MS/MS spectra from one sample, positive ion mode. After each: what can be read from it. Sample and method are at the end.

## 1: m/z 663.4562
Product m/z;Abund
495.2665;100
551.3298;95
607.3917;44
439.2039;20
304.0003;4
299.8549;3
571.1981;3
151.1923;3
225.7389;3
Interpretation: Likely Tris(2,4-di-tert-butylphenyl)phosphate, CC(C)(C)c1ccc(OP(=O)(Oc2ccc(C(C)(C)C)cc2C(C)(C)C)Oc2ccc(C(C)(C)C)cc2C(C)(C)C)c(C(C)(C)C)c1 (C42H63O4P, [M+H]+). Likely class: Organic phosphoric acids and derivatives.
Peak assignments: 607.3917 C38H56O4P+ (C4H8 lost) | 551.3298 C34H48O4P+ | 495.2665 C30H40O4P+ | 439.2039 C26H32O4P+
Chance of each structure for C42H63O4P [M+H]+: Tris(2,4-di-tert-butylphenyl)phosphate, CC(C)(C)c1ccc(OP(=O)(Oc2ccc(C(C)(C)C)cc2C(C)(C)C)Oc2ccc(C(C)(C)C)cc2C(C)(C)C)c(C(C)(C)C)c1, p=0.80 | tris(3,5-ditert-butylphenyl) phosphate, CC(C)(C)c1cc(OP(=O)(Oc2cc(C(C)(C)C)cc(C(C)(C)C)c2)Oc2cc(C(C)(C)C)cc(C(C)(C)C)c2)cc(C(C)(C)C)c1, p=0.04 | not listed, p=0.16

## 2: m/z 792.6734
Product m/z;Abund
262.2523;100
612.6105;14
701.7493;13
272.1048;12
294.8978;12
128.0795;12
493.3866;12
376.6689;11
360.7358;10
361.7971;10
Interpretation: Ion formula probably C48H90NO7+. Likely class: Sphingolipids.
Peak assignments: 612.6105 C42H78NO+ | 272.1048 C16H16O4+• | 262.2523 C18H32N+

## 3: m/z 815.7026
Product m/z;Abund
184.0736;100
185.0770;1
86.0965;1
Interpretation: C47H96N2O6P+; most likely C47H95N2O6P as [M+H]+. No structure assigned.
Peak assignments: 184.0736 C5H15NO4P+

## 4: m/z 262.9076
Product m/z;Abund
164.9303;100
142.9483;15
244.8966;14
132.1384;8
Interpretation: Likely inorganic or metal-containing ion.

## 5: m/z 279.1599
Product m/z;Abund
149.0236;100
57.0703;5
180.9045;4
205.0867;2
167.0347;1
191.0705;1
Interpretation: [M+H]+ of C16H22O4; a weak lead is Dibutyl phthalate, CCCCOC(=O)c1ccccc1C(=O)OCCCC or something close to it.
Peak assignments: 149.0236 C8H5O3+ | 57.0703 C4H9+
Chance of each structure for C16H22O4 [M+H]+: Dibutyl phthalate, CCCCOC(=O)c1ccccc1C(=O)OCCCC, p=0.67 | Diisobutyl phthalate, CC(C)COC(=O)c1ccccc1C(=O)OCC(C)C, p=0.09 | not listed, p=0.24

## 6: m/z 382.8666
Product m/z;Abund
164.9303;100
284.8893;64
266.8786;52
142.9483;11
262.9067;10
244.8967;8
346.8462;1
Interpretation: Likely inorganic or metal-containing ion.

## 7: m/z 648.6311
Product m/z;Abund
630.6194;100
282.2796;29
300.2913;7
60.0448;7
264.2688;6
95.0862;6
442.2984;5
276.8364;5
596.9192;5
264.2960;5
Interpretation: Tentatively the lipid Cer 42:2;O2 (C42H81NO3, [M+H]+).
Peak assignments: 630.6194 C42H80NO2+ (H2O lost) | 300.2913 C18H38NO2+ | 282.2796 C18H36NO+ | 264.2688 C18H34N+ | 95.0862 C7H11+ | 60.0448 C2H6NO+

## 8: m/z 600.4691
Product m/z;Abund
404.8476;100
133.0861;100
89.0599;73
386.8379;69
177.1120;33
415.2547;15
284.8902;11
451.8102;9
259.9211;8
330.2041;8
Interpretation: Likely Polidocanol, CCCCCCCCCCCCOCCOCCOCCOCCOCCOCCOCCOCCOCCO or a close isomer (C30H62O10, [M+NH4]+). Likely class: Organooxygen compounds.
Peak assignments: 415.2547 C18H39O10+ | 177.1120 C8H17O4+ | 133.0861 C6H13O3+ | 89.0599 C4H9O2+
Chance of each structure for C30H62O10 [M+NH4]+: Polidocanol, CCCCCCCCCCCCOCCOCCOCCOCCOCCOCCOCCOCCOCCO, p=0.88 | not listed, p=0.12

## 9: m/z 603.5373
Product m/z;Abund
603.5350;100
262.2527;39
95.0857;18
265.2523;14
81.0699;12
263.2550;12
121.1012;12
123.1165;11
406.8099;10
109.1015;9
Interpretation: Ion formula C39H71O4+; adduct and structure open. A better scan would help confirm this.

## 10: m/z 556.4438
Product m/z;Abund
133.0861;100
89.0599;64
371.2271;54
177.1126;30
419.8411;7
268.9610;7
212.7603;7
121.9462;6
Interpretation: Likely Octaethylene glycol monododecyl ether, CCCCCCCCCCCCOCCOCCOCCOCCOCCOCCOCCOCCO or a close isomer (C28H58O9, [M+NH4]+). Likely class: Organooxygen compounds.
Peak assignments: 371.2271 C16H35O9+ | 177.1126 C8H17O4+ | 133.0861 C6H13O3+ | 89.0599 C4H9O2+
Chance of each structure for C28H58O9 [M+NH4]+: Octaethylene glycol monododecyl ether, CCCCCCCCCCCCOCCOCCOCCOCCOCCOCCOCCOCCO, p=0.75 | not listed, p=0.25

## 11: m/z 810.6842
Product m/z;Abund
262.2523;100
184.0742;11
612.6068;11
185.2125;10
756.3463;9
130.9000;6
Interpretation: Likely the lipid HexCer 42:2;O2 (C48H91NO8, [M+H]+).
Peak assignments: 262.2523 C18H32N+ | 184.0742 C9H12O4+•

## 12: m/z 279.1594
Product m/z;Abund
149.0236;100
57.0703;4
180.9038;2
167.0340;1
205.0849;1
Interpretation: C16H23O4+; most likely C16H22O4 as [M+H]+. No structure assigned.
Peak assignments: 149.0236 C8H5O3+ | 57.0703 C4H9+
Chance of each structure for C16H22O4 [M+H]+: Dibutyl phthalate, CCCCOC(=O)c1ccccc1C(=O)OCCCC, p=0.47 | Octyl hydrogen phthalate, CCCCCCCCOC(=O)c1ccccc1C(=O)O, p=0.11 | Diisobutyl phthalate, CC(C)COC(=O)c1ccccc1C(=O)OCC(C)C, p=0.07 | Butyl isobutyl phthalate, CCCCOC(=O)c1ccccc1C(=O)OCC(C)C, p=0.05 | not listed, p=0.30

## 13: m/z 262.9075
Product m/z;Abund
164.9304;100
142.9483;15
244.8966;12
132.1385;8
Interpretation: Likely inorganic or metal-containing ion.

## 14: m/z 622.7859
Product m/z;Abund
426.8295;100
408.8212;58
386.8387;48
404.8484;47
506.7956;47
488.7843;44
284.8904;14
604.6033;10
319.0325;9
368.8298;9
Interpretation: Likely inorganic or metal-containing ion.

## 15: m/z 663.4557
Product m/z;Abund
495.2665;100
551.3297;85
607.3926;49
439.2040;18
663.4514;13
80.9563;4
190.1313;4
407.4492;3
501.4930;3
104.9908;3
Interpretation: Likely Tris(2,4-di-tert-butylphenyl)phosphate, CC(C)(C)c1ccc(OP(=O)(Oc2ccc(C(C)(C)C)cc2C(C)(C)C)Oc2ccc(C(C)(C)C)cc2C(C)(C)C)c(C(C)(C)C)c1 (C42H63O4P, [M+H]+). Likely class: Organic phosphoric acids and derivatives.
Peak assignments: 663.4514 C42H64O4P+ precursor | 607.3926 C38H56O4P+ (C4H8 lost) | 551.3297 C34H48O4P+ | 495.2665 C30H40O4P+ | 439.2040 C26H32O4P+
Chance of each structure for C42H63O4P [M+H]+: Tris(2,4-di-tert-butylphenyl)phosphate, CC(C)(C)c1ccc(OP(=O)(Oc2ccc(C(C)(C)C)cc2C(C)(C)C)Oc2ccc(C(C)(C)C)cc2C(C)(C)C)c(C(C)(C)C)c1, p=0.80 | tris(3,5-ditert-butylphenyl) phosphate, CC(C)(C)c1cc(OP(=O)(Oc2cc(C(C)(C)C)cc(C(C)(C)C)c2)Oc2cc(C(C)(C)C)cc(C(C)(C)C)c2)cc(C(C)(C)C)c1, p=0.04 | not listed, p=0.16

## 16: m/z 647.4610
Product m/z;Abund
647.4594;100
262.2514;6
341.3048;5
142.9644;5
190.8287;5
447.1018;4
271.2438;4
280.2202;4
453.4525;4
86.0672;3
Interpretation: Ion formula C42H64O3P+; adduct and structure open. A better scan would help confirm this.

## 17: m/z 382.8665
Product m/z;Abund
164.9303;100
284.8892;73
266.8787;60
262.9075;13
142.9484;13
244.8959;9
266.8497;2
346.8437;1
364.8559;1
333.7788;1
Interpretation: Likely inorganic or metal-containing ion.

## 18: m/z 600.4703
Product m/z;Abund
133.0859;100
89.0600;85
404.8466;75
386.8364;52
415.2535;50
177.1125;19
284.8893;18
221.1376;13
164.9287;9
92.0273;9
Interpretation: Likely Polidocanol, CCCCCCCCCCCCOCCOCCOCCOCCOCCOCCOCCOCCOCCO or a close isomer (C30H62O10, [M+NH4]+). Likely class: Organooxygen compounds.
Peak assignments: 415.2535 C18H39O10+ | 177.1125 C8H17O4+ | 133.0859 C6H13O3+ | 89.0600 C4H9O2+
Chance of each structure for C30H62O10 [M+NH4]+: Polidocanol, CCCCCCCCCCCCOCCOCCOCCOCCOCCOCCOCCOCCOCCO, p=0.88 | not listed, p=0.12

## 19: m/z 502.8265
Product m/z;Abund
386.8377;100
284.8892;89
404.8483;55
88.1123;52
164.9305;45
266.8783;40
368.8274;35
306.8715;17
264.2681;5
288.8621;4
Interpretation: Likely inorganic or metal-containing ion.

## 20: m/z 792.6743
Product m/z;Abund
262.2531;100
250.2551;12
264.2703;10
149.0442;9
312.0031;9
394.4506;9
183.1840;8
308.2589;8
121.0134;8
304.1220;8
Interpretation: Ion formula probably C48H90NO7+.
Peak assignments: 308.2589 C19H34NO2+ | 262.2531 C18H32N+ | 149.0442 C5H9O5+ | 121.0134 C3H5O5+

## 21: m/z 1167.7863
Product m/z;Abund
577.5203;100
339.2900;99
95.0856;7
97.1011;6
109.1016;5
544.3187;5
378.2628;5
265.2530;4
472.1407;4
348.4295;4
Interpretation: By mass alone: 109.1016 C8H13+, 97.1011 C7H13+, 95.0856 C7H11+.

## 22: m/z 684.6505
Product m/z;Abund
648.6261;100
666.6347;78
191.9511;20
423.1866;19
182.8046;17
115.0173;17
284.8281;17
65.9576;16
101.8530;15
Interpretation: Ion formula probably C42H86NO5+.

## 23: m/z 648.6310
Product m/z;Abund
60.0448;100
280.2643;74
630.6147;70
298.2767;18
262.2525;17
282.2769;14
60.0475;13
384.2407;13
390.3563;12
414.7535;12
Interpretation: Tentatively the lipid Cer 42:2;O2 (C42H81NO3, [M+H]+). A better scan would help confirm this.
Peak assignments: 280.2643 C18H34NO+ | 262.2525 C18H32N+ | 60.0448 C2H6NO+

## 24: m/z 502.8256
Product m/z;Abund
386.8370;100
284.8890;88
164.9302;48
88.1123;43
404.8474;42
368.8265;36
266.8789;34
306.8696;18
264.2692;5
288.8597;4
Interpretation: Likely inorganic or metal-containing ion.

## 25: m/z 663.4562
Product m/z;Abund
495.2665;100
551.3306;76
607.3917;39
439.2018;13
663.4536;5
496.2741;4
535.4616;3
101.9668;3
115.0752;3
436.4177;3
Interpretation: Likely Tris(2,4-di-tert-butylphenyl)phosphate, CC(C)(C)c1ccc(OP(=O)(Oc2ccc(C(C)(C)C)cc2C(C)(C)C)Oc2ccc(C(C)(C)C)cc2C(C)(C)C)c(C(C)(C)C)c1 (C42H63O4P, [M+H]+).
Peak assignments: 663.4536 C42H64O4P+ precursor | 607.3917 C38H56O4P+ (C4H8 lost) | 551.3306 C34H48O4P+ | 495.2665 C30H40O4P+
Chance of each structure for C42H63O4P [M+H]+: Tris(2,4-di-tert-butylphenyl)phosphate, CC(C)(C)c1ccc(OP(=O)(Oc2ccc(C(C)(C)C)cc2C(C)(C)C)Oc2ccc(C(C)(C)C)cc2C(C)(C)C)c(C(C)(C)C)c1, p=0.80 | tris(3,5-ditert-butylphenyl) phosphate, CC(C)(C)c1cc(OP(=O)(Oc2cc(C(C)(C)C)cc(C(C)(C)C)c2)Oc2cc(C(C)(C)C)cc(C(C)(C)C)c2)cc(C(C)(C)C)c1, p=0.04 | not listed, p=0.16

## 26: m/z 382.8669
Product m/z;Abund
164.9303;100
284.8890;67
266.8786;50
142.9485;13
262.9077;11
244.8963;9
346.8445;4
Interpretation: Likely inorganic or metal-containing ion.

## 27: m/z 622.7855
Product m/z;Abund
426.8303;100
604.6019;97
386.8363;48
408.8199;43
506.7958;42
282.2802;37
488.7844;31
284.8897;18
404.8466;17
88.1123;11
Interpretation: Likely inorganic or metal-containing ion.

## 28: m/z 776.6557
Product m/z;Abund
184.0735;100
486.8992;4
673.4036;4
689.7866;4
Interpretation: Likely the lipid PC O-36:0 (C44H90NO7P, [M+H]+).
Peak assignments: 184.0735 C5H15NO4P+

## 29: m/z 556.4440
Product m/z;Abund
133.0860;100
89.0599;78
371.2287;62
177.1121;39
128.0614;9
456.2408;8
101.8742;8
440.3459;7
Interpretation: Likely Octaethylene glycol monododecyl ether, CCCCCCCCCCCCOCCOCCOCCOCCOCCOCCOCCOCCO or a close isomer (C28H58O9, [M+NH4]+). Likely class: Organooxygen compounds.
Peak assignments: 371.2287 C16H35O9+ | 177.1121 C8H17O4+ | 133.0860 C6H13O3+ | 89.0599 C4H9O2+
Chance of each structure for C28H58O9 [M+NH4]+: Octaethylene glycol monododecyl ether, CCCCCCCCCCCCOCCOCCOCCOCCOCCOCCOCCOCCO, p=0.75 | not listed, p=0.25

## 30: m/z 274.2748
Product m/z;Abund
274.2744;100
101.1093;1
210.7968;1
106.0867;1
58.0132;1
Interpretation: Ion formula C16H36NO2+; adduct and structure open.

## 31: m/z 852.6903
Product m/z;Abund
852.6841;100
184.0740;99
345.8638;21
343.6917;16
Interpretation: Tentatively the lipid PC O-42:4 (C50H94NO7P, [M+H]+). A better scan would help confirm this.
Peak assignments: 852.6841 C50H95NO7P+ precursor | 184.0740 C5H15NO4P+

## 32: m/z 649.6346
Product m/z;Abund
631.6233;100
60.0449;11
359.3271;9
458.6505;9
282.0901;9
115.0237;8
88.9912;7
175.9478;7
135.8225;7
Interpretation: Ion formula C42H82NO3+; adduct and structure open. What was isolated is the M+1 isotope of that ion.

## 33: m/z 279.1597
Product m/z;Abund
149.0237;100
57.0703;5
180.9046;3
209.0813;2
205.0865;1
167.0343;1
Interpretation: [M+H]+ of C16H22O4; a weak lead is Dibutyl phthalate, CCCCOC(=O)c1ccccc1C(=O)OCCCC or something close to it. Likely class: Benzene and substituted derivatives.
Peak assignments: 149.0237 C8H5O3+ | 57.0703 C4H9+
Chance of each structure for C16H22O4 [M+H]+: Dibutyl phthalate, CCCCOC(=O)c1ccccc1C(=O)OCCCC, p=0.67 | Diisobutyl phthalate, CC(C)COC(=O)c1ccccc1C(=O)OCC(C)C, p=0.09 | not listed, p=0.24

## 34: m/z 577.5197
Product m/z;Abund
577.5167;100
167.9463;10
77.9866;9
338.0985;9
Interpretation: Ion formula C37H69O4+; adduct and structure open. A better scan would help confirm this.

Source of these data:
Source: Homo sapiens
MS platform: Thermo Q Exactive Orbitrap
Strain: LNCaP AI
Method: positive polarity, reversed-phase C18
Material: LNCaP AI cells
Extract: butanol-methanol (1:1)
Run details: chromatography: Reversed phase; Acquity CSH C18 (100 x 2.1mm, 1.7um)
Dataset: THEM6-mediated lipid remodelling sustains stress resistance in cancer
